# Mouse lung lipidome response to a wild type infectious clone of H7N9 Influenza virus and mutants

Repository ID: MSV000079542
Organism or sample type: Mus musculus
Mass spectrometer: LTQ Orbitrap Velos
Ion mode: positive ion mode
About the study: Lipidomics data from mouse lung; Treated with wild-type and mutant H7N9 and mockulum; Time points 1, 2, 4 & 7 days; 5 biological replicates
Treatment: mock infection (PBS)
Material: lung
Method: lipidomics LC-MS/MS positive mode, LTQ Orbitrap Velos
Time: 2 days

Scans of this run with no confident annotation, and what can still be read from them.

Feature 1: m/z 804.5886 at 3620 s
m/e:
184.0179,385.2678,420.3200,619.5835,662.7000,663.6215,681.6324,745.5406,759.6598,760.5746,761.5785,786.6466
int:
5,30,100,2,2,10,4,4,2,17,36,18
Composition C47H83NO7P+; not identified further. A better scan would help confirm this.

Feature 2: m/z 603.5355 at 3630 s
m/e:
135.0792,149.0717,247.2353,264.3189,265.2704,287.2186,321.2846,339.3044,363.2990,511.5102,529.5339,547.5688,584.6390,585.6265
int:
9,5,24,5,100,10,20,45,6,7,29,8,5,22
Best ion formula, uncertain: C39H71O4+. Much of the strong signal is not assigned to this ion.

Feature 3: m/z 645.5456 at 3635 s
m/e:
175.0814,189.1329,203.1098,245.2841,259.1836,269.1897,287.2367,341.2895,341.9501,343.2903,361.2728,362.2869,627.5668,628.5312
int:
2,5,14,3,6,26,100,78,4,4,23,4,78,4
Composition C41H73O5+; not identified further. A better scan would help confirm this.

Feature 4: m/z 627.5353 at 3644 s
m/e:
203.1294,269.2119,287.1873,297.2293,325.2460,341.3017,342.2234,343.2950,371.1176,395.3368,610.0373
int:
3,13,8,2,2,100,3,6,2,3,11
Best ion formula, uncertain: C41H71O4+. A better scan would help confirm this.

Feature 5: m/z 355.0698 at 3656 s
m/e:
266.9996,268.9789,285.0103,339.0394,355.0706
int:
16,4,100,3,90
Reads as siloxane background ion.

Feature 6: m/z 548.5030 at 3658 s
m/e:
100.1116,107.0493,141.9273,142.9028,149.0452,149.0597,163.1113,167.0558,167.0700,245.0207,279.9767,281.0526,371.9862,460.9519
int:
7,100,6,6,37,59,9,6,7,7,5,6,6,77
Likely Irganox 1076, CCCCCCCCCCCCCCCCCCOC(=O)CCc1cc(C(C)(C)C)c(O)c(C(C)(C)C)c1 or a close isomer (C35H62O3, [M+NH4]+). A better scan would help confirm this.
Annotated peaks: 107.0493 C7H7O+; 149.0597 C9H9O2+; 163.1113 C11H15O+; 167.0700 C9H11O3+
Structure candidates for C35H62O3 [M+NH4]+, most likely first: Irganox 1076, CCCCCCCCCCCCCCCCCCOC(=O)CCc1cc(C(C)(C)C)c(O)c(C(C)(C)C)c1: 0.78; none of these: 0.22

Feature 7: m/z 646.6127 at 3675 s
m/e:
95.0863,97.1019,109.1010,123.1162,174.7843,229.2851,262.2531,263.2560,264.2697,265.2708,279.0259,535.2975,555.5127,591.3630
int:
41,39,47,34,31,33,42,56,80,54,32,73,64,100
Best ion formula, uncertain: C42H80NO3+. Much of the strong signal is not assigned to this ion.

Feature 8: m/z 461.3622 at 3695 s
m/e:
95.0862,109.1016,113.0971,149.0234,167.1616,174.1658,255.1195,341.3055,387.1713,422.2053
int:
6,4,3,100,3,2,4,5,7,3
C29H49O4+; most likely C29H48O4 as [M+H]+. No structure assigned.
Annotated peaks: 95.0862 C7H11+; 149.0234 C8H5O3+; 341.3055 C21H41O3+
Structure candidates for C29H48O4 [M+H]+, most likely first: 1-O-decyl 2-O-undecyl benzene-1,2-dicarboxylate, CCCCCCCCCCCOC(=O)c1ccccc1C(=O)OCCCCCCCCCC: 0.19; 2-henicosoxycarbonylbenzoic acid, CCCCCCCCCCCCCCCCCCCCCOC(=O)c1ccccc1C(=O)O: 0.07; 1-O-decyl 2-O-(9-methyldecyl) benzene-1,2-dicarboxylate, CCCCCCCCCCOC(=O)c1ccccc1C(=O)OCCCCCCCCC(C)C: 0.03; none of these: 0.71

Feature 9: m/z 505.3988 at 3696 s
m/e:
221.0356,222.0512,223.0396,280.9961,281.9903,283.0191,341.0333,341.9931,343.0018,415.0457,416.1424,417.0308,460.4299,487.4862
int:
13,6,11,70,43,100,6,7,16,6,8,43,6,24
Reads as siloxane background ion. A better scan would help confirm this.

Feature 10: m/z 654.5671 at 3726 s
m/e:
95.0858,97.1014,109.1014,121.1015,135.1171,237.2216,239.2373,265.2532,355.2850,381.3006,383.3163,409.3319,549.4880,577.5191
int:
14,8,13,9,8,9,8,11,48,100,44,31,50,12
Best ion formula, uncertain: C39H76NO6+.
Annotated peaks: 95.0858 C7H11+; 97.1014 C7H13+; 109.1014 C8H13+; 121.1015 C9H13+; 135.1171 C10H15+; 237.2216 C16H29O+; 239.2373 C16H31O+; 265.2532 C18H33O+; 355.2850 C21H39O4+; 381.3006 C23H41O4+; 383.3163 C23H43O4+; 409.3319 C25H45O4+; 549.4880 C35H65O4+; 577.5191 C37H69O4+

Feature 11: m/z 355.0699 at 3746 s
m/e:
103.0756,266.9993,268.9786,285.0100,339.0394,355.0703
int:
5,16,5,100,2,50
Reads as siloxane background ion.

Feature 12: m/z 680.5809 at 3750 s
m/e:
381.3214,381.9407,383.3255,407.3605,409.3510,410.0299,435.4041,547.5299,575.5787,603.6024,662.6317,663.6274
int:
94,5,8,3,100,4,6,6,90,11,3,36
Composition C41H78NO6+; not identified further. A better scan would help confirm this.

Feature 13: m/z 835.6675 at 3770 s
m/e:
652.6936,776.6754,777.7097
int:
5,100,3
Composition C47H93N2NaO6P+; not identified further. A better scan would help confirm this.

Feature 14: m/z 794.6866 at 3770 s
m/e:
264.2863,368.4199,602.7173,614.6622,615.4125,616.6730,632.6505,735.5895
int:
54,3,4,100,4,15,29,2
C48H92NO7+; most likely C48H93NO8 as [M+H-H2O]+. No structure assigned. Class: Sphingolipids. A better scan would help confirm this.
Annotated peaks: 614.6622 C43H84N+

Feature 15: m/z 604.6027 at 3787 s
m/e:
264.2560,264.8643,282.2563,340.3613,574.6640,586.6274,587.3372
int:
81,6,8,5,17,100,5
Best ion formula, uncertain: C40H78NO2+. A better scan would help confirm this. Much of the strong signal is not assigned to this ion.

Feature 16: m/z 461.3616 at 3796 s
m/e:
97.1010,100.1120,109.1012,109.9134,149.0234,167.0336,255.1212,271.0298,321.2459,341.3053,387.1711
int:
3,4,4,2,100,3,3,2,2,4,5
C29H49O4+; most likely C29H48O4 as [M+H]+. No structure assigned. Class: Benzene and substituted derivatives.
Annotated peaks: 149.0234 C8H5O3+; 341.3053 C21H41O3+
Structure candidates for C29H48O4 [M+H]+, most likely first: 1-O-decyl 2-O-undecyl benzene-1,2-dicarboxylate, CCCCCCCCCCCOC(=O)c1ccccc1C(=O)OCCCCCCCCCC: 0.16; 2-henicosoxycarbonylbenzoic acid, CCCCCCCCCCCCCCCCCCCCCOC(=O)c1ccccc1C(=O)O: 0.10; 2-O-heptan-2-yl 1-O-tetradecyl benzene-1,2-dicarboxylate, CCCCCCCCCCCCCCOC(=O)c1ccccc1C(=O)OC(C)CCCCC: 0.03; none of these: 0.71

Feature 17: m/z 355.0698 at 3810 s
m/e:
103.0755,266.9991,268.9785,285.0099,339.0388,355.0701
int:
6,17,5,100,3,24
Reads as siloxane background ion.

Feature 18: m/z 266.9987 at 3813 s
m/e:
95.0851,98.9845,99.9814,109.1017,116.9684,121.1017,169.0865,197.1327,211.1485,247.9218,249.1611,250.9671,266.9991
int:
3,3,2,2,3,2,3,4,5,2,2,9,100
Formula: undetermined. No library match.

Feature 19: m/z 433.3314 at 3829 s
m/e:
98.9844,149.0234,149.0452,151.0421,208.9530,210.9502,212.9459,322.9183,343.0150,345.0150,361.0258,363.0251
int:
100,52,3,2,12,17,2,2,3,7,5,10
Best ion formula, uncertain: C27H45O4+. Much of the strong signal is not assigned to this ion.

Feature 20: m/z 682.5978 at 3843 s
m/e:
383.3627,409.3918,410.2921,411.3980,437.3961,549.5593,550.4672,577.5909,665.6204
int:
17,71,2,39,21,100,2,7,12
Composition C41H80NO6+; not identified further. A better scan would help confirm this.
Annotated peaks: 549.5593 C37H73O2+; 577.5909 C39H77O2+

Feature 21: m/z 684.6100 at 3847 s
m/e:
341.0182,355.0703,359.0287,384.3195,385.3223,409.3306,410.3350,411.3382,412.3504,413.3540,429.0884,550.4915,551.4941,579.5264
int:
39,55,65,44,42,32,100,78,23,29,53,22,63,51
Composition C41H82NO6+; not identified further.

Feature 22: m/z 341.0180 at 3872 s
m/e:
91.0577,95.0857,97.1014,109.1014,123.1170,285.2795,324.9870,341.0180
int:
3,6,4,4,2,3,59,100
Ranked ion formulas (unconfirmed): C14H14ClN2O2S2+ 0.53. Top candidate: [M+H]+ of C14H13ClN2O2S2. If C14H14ClN2O2S2+: main product ions: 324.9870 C13H10ClN2O2S2+, 95.0857 C7H11+. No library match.

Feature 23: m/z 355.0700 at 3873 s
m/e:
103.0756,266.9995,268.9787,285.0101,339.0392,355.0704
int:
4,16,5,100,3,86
Reads as siloxane background ion.

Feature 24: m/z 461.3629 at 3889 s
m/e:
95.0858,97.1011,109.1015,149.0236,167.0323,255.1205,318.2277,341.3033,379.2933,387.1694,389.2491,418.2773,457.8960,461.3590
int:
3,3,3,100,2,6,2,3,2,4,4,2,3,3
C29H49O4+; most likely C29H48O4 as [M+H]+. No structure assigned. A better scan would help confirm this.
Annotated peaks: 149.0236 C8H5O3+; 461.3590 C29H49O4+ precursor
Structure candidates for C29H48O4 [M+H]+, most likely first: 1-O-decyl 2-O-undecyl benzene-1,2-dicarboxylate, CCCCCCCCCCCOC(=O)c1ccccc1C(=O)OCCCCCCCCCC: 0.13; 2-henicosoxycarbonylbenzoic acid, CCCCCCCCCCCCCCCCCCCCCOC(=O)c1ccccc1C(=O)O: 0.08; none of these: 0.79

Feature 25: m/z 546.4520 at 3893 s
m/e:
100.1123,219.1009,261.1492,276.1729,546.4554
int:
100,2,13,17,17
Best ion formula, uncertain: C34H60NO4+. A better scan would help confirm this.
Annotated peaks: 100.1123 C6H14N+; 261.1492 C16H21O3+; 276.1729 C17H24O3+•; 546.4554 C34H60NO4+ precursor

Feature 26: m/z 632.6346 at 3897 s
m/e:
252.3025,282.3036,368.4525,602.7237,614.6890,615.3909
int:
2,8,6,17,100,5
Composition C42H82NO2+; not identified further. A better scan would help confirm this. Much of the strong signal is not assigned to this ion.

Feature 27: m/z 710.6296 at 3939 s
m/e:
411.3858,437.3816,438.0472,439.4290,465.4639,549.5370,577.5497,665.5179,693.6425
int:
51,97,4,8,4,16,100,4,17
Composition C43H84NO6+; not identified further. A better scan would help confirm this.

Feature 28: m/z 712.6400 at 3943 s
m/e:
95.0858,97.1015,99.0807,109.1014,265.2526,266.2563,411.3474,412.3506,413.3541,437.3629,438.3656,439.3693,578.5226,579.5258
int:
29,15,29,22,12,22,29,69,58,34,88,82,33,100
By mass alone: 109.1014 C8H13+, 99.0807 C6H11O+, 97.1015 C7H13+, 95.0858 C7H11+. Formula: undetermined. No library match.

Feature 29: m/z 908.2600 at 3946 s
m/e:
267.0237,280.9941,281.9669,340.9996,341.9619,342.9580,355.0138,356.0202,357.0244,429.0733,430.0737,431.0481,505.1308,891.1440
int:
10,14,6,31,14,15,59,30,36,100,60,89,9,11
Reads as siloxane background ion. A better scan would help confirm this.
